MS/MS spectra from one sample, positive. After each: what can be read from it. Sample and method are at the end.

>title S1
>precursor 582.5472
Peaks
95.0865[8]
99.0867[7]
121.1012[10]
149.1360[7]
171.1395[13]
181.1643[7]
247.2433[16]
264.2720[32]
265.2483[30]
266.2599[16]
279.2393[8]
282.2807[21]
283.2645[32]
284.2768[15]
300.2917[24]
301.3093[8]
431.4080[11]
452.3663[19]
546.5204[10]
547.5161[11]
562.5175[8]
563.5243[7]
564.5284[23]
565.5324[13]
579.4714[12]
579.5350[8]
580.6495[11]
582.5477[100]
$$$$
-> The ion is C36H72NO4+. This scan alone may not settle the call. Retention time: 13.5 min.

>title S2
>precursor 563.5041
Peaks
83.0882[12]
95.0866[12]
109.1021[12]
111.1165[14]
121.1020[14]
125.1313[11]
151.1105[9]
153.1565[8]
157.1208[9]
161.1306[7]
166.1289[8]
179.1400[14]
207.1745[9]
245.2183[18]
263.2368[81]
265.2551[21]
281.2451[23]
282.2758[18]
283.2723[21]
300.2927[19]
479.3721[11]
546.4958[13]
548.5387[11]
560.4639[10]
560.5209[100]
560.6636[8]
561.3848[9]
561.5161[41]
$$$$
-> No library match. No confident formula. By mass alone: 121.1020 C9H13+, 111.1165 C8H15+, 109.1021 C8H13+. Retention time: 14.4 min.

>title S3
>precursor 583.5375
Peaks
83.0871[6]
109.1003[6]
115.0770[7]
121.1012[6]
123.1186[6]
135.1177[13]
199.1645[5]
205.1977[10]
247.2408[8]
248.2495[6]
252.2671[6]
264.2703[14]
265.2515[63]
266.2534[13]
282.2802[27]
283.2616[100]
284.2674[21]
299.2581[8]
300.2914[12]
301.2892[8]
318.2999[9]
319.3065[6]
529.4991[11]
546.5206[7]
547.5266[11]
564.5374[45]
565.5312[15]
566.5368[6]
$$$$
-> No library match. No confident formula. Neutral losses: H2O to 565.5312. By mass alone: 135.1177 C10H15+, 121.1012 C9H13+. Retention time: 13.4 min.

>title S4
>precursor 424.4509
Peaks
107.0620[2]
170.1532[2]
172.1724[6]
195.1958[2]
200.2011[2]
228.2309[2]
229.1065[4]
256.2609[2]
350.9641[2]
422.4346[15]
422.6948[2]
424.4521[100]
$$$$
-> Tentative composition C28H58NO+. Retention time: 13.9 min.

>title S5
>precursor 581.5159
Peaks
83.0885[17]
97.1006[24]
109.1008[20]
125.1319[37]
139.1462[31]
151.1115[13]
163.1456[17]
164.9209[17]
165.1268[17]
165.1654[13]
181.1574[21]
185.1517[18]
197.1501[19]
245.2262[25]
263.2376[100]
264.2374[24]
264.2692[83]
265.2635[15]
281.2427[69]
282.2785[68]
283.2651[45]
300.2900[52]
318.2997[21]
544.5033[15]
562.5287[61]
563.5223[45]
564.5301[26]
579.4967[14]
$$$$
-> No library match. No confident formula. By mass alone: 125.1319 C9H17+, 109.1008 C8H13+, 97.1006 C7H13+. Retention time: 13.0 min.

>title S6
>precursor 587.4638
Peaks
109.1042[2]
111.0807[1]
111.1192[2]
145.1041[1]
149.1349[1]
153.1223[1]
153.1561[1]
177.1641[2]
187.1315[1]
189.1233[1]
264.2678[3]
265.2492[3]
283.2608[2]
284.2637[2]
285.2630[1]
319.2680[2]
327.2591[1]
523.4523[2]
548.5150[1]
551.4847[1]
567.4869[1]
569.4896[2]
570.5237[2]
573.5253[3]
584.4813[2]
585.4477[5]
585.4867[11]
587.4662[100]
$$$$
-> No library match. No confident formula. Neutral losses: CH2O2 + H2O to 523.4523. By mass alone: 111.0807 C7H11O+. Retention time: 13.5 min.

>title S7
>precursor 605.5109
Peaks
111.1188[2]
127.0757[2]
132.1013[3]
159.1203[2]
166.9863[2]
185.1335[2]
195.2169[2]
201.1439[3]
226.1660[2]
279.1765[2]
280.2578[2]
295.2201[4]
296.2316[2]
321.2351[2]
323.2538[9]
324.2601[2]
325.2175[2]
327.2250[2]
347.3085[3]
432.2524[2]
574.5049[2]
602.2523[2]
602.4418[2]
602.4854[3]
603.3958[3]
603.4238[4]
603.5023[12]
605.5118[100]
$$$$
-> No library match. No confident formula. By mass alone: 127.0757 C7H11O2+. Retention time: 14.1 min.

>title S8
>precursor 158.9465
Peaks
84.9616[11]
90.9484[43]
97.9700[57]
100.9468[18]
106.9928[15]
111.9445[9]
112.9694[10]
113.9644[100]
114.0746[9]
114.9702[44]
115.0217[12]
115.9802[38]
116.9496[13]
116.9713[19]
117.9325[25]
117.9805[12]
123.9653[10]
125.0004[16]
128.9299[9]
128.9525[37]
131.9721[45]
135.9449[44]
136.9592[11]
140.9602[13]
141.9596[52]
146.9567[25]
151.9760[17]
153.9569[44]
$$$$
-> Reads as inorganic or metal-containing ion. (p = 0.65). Retention time: 15.0 min.

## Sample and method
Organism or sample type: Mus musculus
Mass spectrometer: maXis
Study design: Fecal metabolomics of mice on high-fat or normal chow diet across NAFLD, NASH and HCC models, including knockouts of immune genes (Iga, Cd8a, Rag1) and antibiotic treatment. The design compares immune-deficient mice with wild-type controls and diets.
This injection: extract: ethanol-water (9:1); antibiotics: none; material: feces; strain: FVB; treatment: high-fat diet; time: 5 months; method: reverse phase C18, ESI positive, maXis Impact HD; health: NASH driven HCC, TGFbrko
Study: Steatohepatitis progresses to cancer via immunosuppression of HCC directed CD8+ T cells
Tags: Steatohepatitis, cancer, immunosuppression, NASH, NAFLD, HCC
